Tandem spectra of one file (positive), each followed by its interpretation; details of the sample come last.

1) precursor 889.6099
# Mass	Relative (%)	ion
255.2318	100	C16H31O2+
89.0597	26	C4H9O2+
133.0859	13
256.2352	7
87.0441	5	C4H7O2+
177.1121	2
57.0703	2
71.0858	2
Call: [M+H]+ of C44H88O17; a weak lead is CCCCCCCCCCCCCC(=O)OCCOCCOCCOCCOCCOCCOCCOCCOCCOCCOCCOCCOCCOCCOCCO or something close to it. tR 7.3 min.
Possible structures for C44H88O17 [M+H]+ (probability): CCCCCCCCCCCCCC(=O)OCCOCCOCCOCCOCCOCCOCCOCCOCCOCCOCCOCCOCCOCCOCCO (63%) | not listed (37%)

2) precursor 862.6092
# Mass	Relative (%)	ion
255.2318	100	C16H31O2+
89.0598	27	C4H9O2+
133.0859	13
256.2351	7
87.0441	4
177.1122	3
Call: [M+NH4]+ of C42H84O16; probably CCCCCCCCCCCCCC(=O)OCCOCCOCCOCCOCCOCCOCCOCCOCCOCCOCCOCCOCCOCCO or a near isomer. tR 7.3 min.
Possible structures for C42H84O16 [M+NH4]+ (probability): CCCCCCCCCCCCCC(=O)OCCOCCOCCOCCOCCOCCOCCOCCOCCOCCOCCOCCOCCOCCO (77%) | not listed (23%)

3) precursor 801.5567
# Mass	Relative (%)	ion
255.2317	100	C16H31O2+
89.0597	22	C4H9O2+
133.0859	11
256.2351	7
87.0441	3
177.1122	2
Call: [M+H]+ of C40H80O15; probably CCCCCCCCCCCCCC(=O)OCCOCCOCCOCCOCCOCCOCCOCCOCCOCCOCCOCCOCCO or a near isomer. tR 7.3 min.
Possible structures for C40H80O15 [M+H]+ (probability): CCCCCCCCCCCCCC(=O)OCCOCCOCCOCCOCCOCCOCCOCCOCCOCCOCCOCCOCCO (75%) | not listed (25%)

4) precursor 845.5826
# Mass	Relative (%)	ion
255.2319	100	C16H31O2+
89.0598	23	C4H9O2+
133.0860	12
256.2353	8
87.0442	4
177.1125	2
Call: [M+H]+ of C42H84O16; a weak lead is CCCCCCCCCCCCCC(=O)OCCOCCOCCOCCOCCOCCOCCOCCOCCOCCOCCOCCOCCOCCO or something close to it. tR 7.3 min.
Possible structures for C42H84O16 [M+H]+ (probability): CCCCCCCCCCCCCC(=O)OCCOCCOCCOCCOCCOCCOCCOCCOCCOCCOCCOCCOCCOCCO (61%) | not listed (39%)

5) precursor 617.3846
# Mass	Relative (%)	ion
617.3869	100	C30H58NaO11+ (precursor)
89.0598	16	C4H9O2+
133.0860	6
87.0442	4	C4H7O2+
143.0344	3	C6H7O4+
57.0704	3	C4H9+
71.0859	3	C5H11+
145.0500	3	C6H9O4+
417.2088	2	C18H34NaO9+
227.2003	2	C14H27O2+
73.0285	2	C3H5O2+
81.0700	2	C6H9+
73.0649	2	C4H9O+
85.1011	2	C6H13+
95.0853	2	C7H11+
67.0545	2	C5H7+
225.0069	1
69.0701	1	C5H9+
Call: Tentative composition C30H58NaO11+. A better scan would help confirm this. tR 7.3 min.
Possible structures for C30H58O11 [M+Na]+ (probability): CCCCCCCCCCCCCC(=O)OCCOCCOCCOCCOCCOCCOCCOCC(=O)O (in silico) (14%) | not listed (86%)

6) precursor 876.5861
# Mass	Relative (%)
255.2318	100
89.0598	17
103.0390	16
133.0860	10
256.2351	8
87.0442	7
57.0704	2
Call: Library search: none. Formula: undetermined. Fragments with one fitting formula: 103.0390 C4H7O3+, 89.0598 C4H9O2+, 87.0442 C4H7O2+. Possible markers: 89.0598 (polyethylene glycol unit). tR 7.3 min.

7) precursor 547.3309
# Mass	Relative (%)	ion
89.0598	100	C4H9O2+
133.0860	45
87.0442	12	C4H7O2+
177.1123	8
131.0703	3
107.0702	3
447.3472	3
90.0631	2
Call: [M+H]+ of C24H50O13; probably dodecaethylene glycol, OCCOCCOCCOCCOCCOCCOCCOCCOCCOCCOCCOCCO or a near isomer. tR 7.4 min.
Possible structures for C24H50O13 [M+H]+ (probability): dodecaethylene glycol, OCCOCCOCCOCCOCCOCCOCCOCCOCCOCCOCCOCCO (42%) | not listed (58%)

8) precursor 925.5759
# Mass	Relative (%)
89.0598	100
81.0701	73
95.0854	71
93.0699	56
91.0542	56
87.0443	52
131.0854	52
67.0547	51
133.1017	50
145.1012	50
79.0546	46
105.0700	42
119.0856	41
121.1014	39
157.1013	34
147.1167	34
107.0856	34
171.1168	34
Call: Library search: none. Formula: undetermined. Fragments with one fitting formula: 171.1168 C13H15+, 157.1013 C12H13+, 147.1167 C11H15+, 145.1012 C11H13+, 131.0854 C10H11+, 121.1014 C9H13+, 119.0856 C9H11+, 107.0856 C8H11+, 105.0700 C8H9+, 95.0854 C7H11+, 93.0699 C7H9+, 91.0542 C7H7+, 89.0598 C4H9O2+, 87.0443 C4H7O2+, 81.0701 C6H9+, 79.0546 C6H7+, 67.0547 C5H7+. Possible markers: 91.0542 (benzyl or tropylium), 89.0598 (polyethylene glycol unit). tR 7.4 min.

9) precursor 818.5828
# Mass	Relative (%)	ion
255.2319	100	C16H31O2+
89.0598	24	C4H9O2+
133.0860	14
256.2351	9
177.1122	3
87.0442	3
Call: [M+NH4]+ of C40H80O15; probably CCCCCCCCCCCCCC(=O)OCCOCCOCCOCCOCCOCCOCCOCCOCCOCCOCCOCCOCCO or a near isomer. Likely class: Fatty Acyls. tR 7.4 min.
Possible structures for C40H80O15 [M+NH4]+ (probability): CCCCCCCCCCCCCC(=O)OCCOCCOCCOCCOCCOCCOCCOCCOCCOCCOCCOCCOCCO (78%) | not listed (22%)

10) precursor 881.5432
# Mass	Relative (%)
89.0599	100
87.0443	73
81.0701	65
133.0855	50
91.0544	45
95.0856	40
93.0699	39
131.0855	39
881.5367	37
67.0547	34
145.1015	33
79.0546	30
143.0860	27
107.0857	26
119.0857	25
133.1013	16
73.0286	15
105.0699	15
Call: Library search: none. Formula: undetermined. Fragments with one fitting formula: 145.1015 C11H13+, 143.0860 C11H11+, 131.0855 C10H11+, 119.0857 C9H11+, 107.0857 C8H11+, 105.0699 C8H9+, 95.0856 C7H11+, 93.0699 C7H9+, 91.0544 C7H7+, 89.0599 C4H9O2+, 87.0443 C4H7O2+, 81.0701 C6H9+, 79.0546 C6H7+, 73.0286 C3H5O2+, 67.0547 C5H7+. Possible markers: 91.0544 (benzyl or tropylium), 89.0599 (polyethylene glycol unit). tR 7.4 min.

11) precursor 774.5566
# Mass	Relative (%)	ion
255.2319	100	C16H31O2+
89.0598	21	C4H9O2+
133.0860	11
256.2354	8
87.0442	3
177.1124	3
Call: [M+NH4]+ of C38H76O14; probably CCCCCCCCCCCCCC(=O)OCCOCCOCCOCCOCCOCCOCCOCCOCCOCCOCCOCCO or a near isomer. tR 7.4 min.
Possible structures for C38H76O14 [M+NH4]+ (probability): CCCCCCCCCCCCCC(=O)OCCOCCOCCOCCOCCOCCOCCOCCOCCOCCOCCOCCO (71%) | not listed (29%)

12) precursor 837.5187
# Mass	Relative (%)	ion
837.5195	100	C40H78NaO16+ (precursor)
89.0598	68	C4H9O2+
81.0701	48	C6H9+
91.0543	46	C7H7+
93.0700	42	C7H9+
133.0862	41
131.0855	38	C10H11+
67.0547	37	C5H7+
95.0856	36	C7H11+
105.0698	32	C8H9+
79.0546	31	C6H7+
117.0700	28	C9H9+
129.0700	27	C10H9+
87.0443	26	C4H7O2+
143.0855	25	C11H11+
145.1013	23	C11H13+
73.0287	23	C3H5O2+
119.0857	23	C9H11+
Call: Ion C40H78NaO16+, likely [M+Na]+ of C40H78O16; structure open. Another ion of the same compound would help confirm this. tR 7.4 min.

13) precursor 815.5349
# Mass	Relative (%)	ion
255.2319	100	C16H31O2+
89.0598	13	C4H9O2+
103.0390	11	C4H7O3+
133.0860	8
256.2355	6
87.0441	6	C4H7O2+
95.0856	3
81.0702	3
57.0704	3
71.0858	2
67.0546	2
Call: Tentative composition C40H79O16+. tR 7.4 min.

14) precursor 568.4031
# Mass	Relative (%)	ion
227.2008	100	C14H27O2+
87.0442	53	C4H7O2+
115.0754	33	C6H11O2+
89.0598	16	C4H9O2+
73.0287	12	C3H5O2+
57.0704	7	C4H9+
228.2043	7
133.0860	7
85.1013	5	C6H13+
71.0858	5	C5H11+
159.1016	3
95.0856	2
Call: [M+NH4]+ of C28H54O10; a weak lead is CCCCCCCCCCCC(=O)OCCOCCOCCOCCOCCOCCOCCC(=O)OC or something close to it. tR 7.4 min.
Possible structures for C28H54O10 [M+NH4]+ (probability): CCCCCCCCCCCC(=O)OCCOCCOCCOCCOCCOCCOCCC(=O)OC (41%) | CCCCCCCCCCCC(=O)OCCOCCOCCOCCOCCOCCOCCOC(C)=O (26%) | not listed (33%)

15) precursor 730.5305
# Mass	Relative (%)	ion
255.2319	100	C16H31O2+
89.0598	18	C4H9O2+
133.0860	11
256.2353	7
177.1123	2
Call: [M+NH4]+ of C36H72O13; probably CCCCCCCCCCCCCC(=O)OCCOCCOCCOCCOCCOCCOCCOCCOCCOCCOCCO or a near isomer. tR 7.4 min.
Possible structures for C36H72O13 [M+NH4]+ (probability): CCCCCCCCCCCCCC(=O)OCCOCCOCCOCCOCCOCCOCCOCCOCCOCCOCCO (74%) | not listed (26%)

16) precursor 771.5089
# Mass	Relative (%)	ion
255.2320	100	C16H31O2+
89.0598	12	C4H9O2+
103.0390	11	C4H7O3+
256.2354	7
133.0860	7
87.0442	5	C4H7O2+
95.0855	2
Call: Tentative composition C38H75O15+. tR 7.4 min.
Possible structures for C38H74O15 [M+H]+ (probability): CCCCCCCCCCCCCC(=O)OCCOCCOCCOCCOCCOCCOCCOCCOCCOCCOCCOCC(=O)O (in silico) (19%) | not listed (81%)

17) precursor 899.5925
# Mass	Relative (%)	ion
227.2008	100	C14H27O2+
215.1280	35	C11H19O4+
89.0598	16	C4H9O2+
133.0863	7
228.2044	5
67.0547	5	C5H7+
81.0701	5	C6H9+
95.0858	5	C7H11+
259.1528	5
87.0442	5	C4H7O2+
109.1012	5	C8H13+
91.0542	5	C7H7+
131.0856	5	C10H11+
93.0698	4	C7H9+
119.0855	4	C9H11+
57.0704	4
133.1013	3
125.0963	3
Call: Tentative composition C45H87O17+. Another ion of the same compound would help confirm this. tR 7.4 min.

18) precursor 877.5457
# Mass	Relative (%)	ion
89.0598	100	C4H9O2+
87.0443	54	C4H7O2+
133.0860	53
81.0700	34	C6H9+
73.0286	28	C3H5O2+
79.0546	28	C6H7+
91.0544	28	C7H7+
93.0700	28	C7H9+
131.0857	26	C10H11+
117.0698	24	C9H9+
877.5425	19	C43H82NaO16+ (precursor)
133.1011	13
105.0698	12	C8H9+
119.0855	12	C9H11+
57.0703	12	C4H9+
143.0855	12	C11H11+
95.0856	11	C7H11+
199.1332	11	C11H19O3+
Call: Tentative composition C43H82NaO16+. Another ion of the same compound would help confirm this. tR 7.5 min.

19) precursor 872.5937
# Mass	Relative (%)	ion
227.2007	100	C14H27O2+
215.1280	43	C11H19O4+
89.0598	14	C4H9O2+
228.2042	8
133.0861	7
81.0700	6	C6H9+
87.0443	5	C4H7O2+
67.0547	5	C5H7+
99.0440	5	C5H7O2+
259.1537	5	C13H23O5+
91.0541	4	C7H7+
95.0857	4	C7H11+
79.0544	4
131.0857	4
125.0961	4
117.0699	3
93.0700	3
97.1015	3
Call: Ion C43H86NO16+, likely [M+NH4]+ of C43H82O16; structure open. tR 7.5 min.
Possible structures for C43H82O16 [M+NH4]+ (probability): CCCCCCCCCCCC(=O)OCCOCCOCCOCCOCCOCCOCCOCCOCCOCCOCCOC(=O)CCCCCCCC(=O)O (in silico) (15%) | not listed (85%)

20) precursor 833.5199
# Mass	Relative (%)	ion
199.1329	100	C11H19O3+
89.0598	64	C4H9O2+
215.1280	35	C11H19O4+
87.0441	30	C4H7O2+
133.0860	30
73.0287	18	C3H5O2+
67.0546	17	C5H7+
200.1364	16
81.0700	14	C6H9+
109.1014	12	C8H13+
95.0855	11	C7H11+
99.0440	10	C5H7O2+
93.0698	9	C7H9+
119.0854	8	C9H11+
107.0856	8	C8H11+
79.0544	8	C6H7+
121.1011	8	C9H13+
255.2322	7	C16H31O2+
Call: Ion C41H78NaO15+, likely [M+Na]+ of C41H78O15; structure open. Another ion of the same compound would help confirm this. tR 7.5 min.

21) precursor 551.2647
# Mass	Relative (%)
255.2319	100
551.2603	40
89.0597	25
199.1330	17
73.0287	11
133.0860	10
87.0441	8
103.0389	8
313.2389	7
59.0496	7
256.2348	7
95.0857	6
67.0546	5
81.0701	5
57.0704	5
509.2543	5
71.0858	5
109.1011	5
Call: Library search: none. Candidate ion formulas, none certain: C32H39O8+ (93% of fragment height). Fragments with one fitting formula: 103.0389 C4H7O3+, 95.0857 C7H11+, 89.0597 C4H9O2+, 87.0441 C4H7O2+, 81.0701 C6H9+, 73.0287 C3H5O2+, 67.0546 C5H7+, 59.0496 C3H7O+, 57.0704 C4H9+. Possible markers: 89.0597 (polyethylene glycol unit). tR 7.5 min.

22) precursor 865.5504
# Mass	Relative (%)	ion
89.0599	100	C4H9O2+
133.0859	63
87.0442	53	C4H7O2+
81.0702	37	C6H9+
865.5518	34	C42H82NaO16+ (precursor)
131.0860	34	C10H11+
73.0287	33	C3H5O2+
145.1010	31	C11H13+
95.0855	29	C7H11+
93.0699	28	C7H9+
119.0856	28	C9H11+
91.0543	27	C7H7+
67.0545	26	C5H7+
105.0701	26	C8H9+
133.1015	24
129.0697	21	C10H9+
107.0857	21	C8H11+
117.0701	20	C9H9+
Call: Ion C42H82NaO16+, likely [M+Na]+ of C42H82O16; structure open. Another ion of the same compound would help confirm this. tR 7.6 min.

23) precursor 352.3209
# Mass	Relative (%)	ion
95.0856	100	C7H11+
81.0701	93	C6H9+
335.2944	83	C22H39O2+ loss of NH3
109.1013	57	C8H13+
67.0546	52	C5H7+
83.0857	34	C6H11+
69.0702	29	C5H9+
123.1168	28	C9H15+
97.1013	24	C7H13+
121.1012	22	C9H13+
107.0856	19	C8H11+
352.3212	18	C22H42NO2+ (precursor)
93.0699	18	C7H9+
135.1170	18	C10H15+
317.2834	17	C22H37O+ loss of H2O + NH3
57.0703	15	C4H9+
149.1327	14	C11H17+
137.1326	13	C10H17+
Call: Tentatively the lipid FA 22:3 (C22H38O2, [M+NH4]+). tR 7.6 min.

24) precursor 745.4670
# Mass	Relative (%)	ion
199.1330	100	C11H19O3+
89.0598	41	C4H9O2+
215.1280	33	C11H19O4+
87.0442	16	C4H7O2+
200.1363	16
73.0287	16	C3H5O2+
133.0860	15
109.1012	11	C8H13+
67.0546	10	C5H7+
99.0441	8	C5H7O2+
745.4711	7	C37H70NaO13+ (precursor)
169.1222	6	C10H17O2+
127.0755	6	C7H11O2+
216.1317	6
97.1013	5	C7H13+
171.1382	5	C10H19O2+
125.0961	4	C8H13O+
113.0597	4	C6H9O2+
Call: Ion C37H70NaO13+, likely [M+Na]+ of C37H70O13; structure open. Another ion of the same compound would help confirm this. tR 7.6 min.

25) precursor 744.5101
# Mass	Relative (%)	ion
199.1329	100	C11H19O3+
89.0598	36	C4H9O2+
215.1281	34	C11H19O4+
133.0860	15
87.0442	14	C4H7O2+
73.0287	14	C3H5O2+
109.1013	10	C8H13+
67.0546	8	C5H7+
99.0441	7	C5H7O2+
127.0754	6	C7H11O2+
169.1224	6	C10H17O2+
200.1362	5
171.1381	5	C10H19O2+
125.0962	5	C8H13O+
97.1012	5	C7H13+
113.0598	4	C6H9O2+
177.1122	4
259.1541	4
Call: Ion C36H74NO14+, likely [M+NH4]+ of C36H70O14; structure open. tR 7.6 min.

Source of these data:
Species: Homo sapiens
Acquired on: Q Exactive
Preparation in this study: Swabs extracted with 100% water, 50% or 90% ethanol, or 50% or 90% methanol; C18 reversed-phase UHPLC, Q Exactive, positive mode LC-MS/MS.
Material: feces
Method: C18 RP-UHPLC Q Exactive positive
Swab type: S1
Extract: 90% ethanol
Title: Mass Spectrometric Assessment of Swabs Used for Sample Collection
Tags: Swab, metabolomics, GNPS, feces
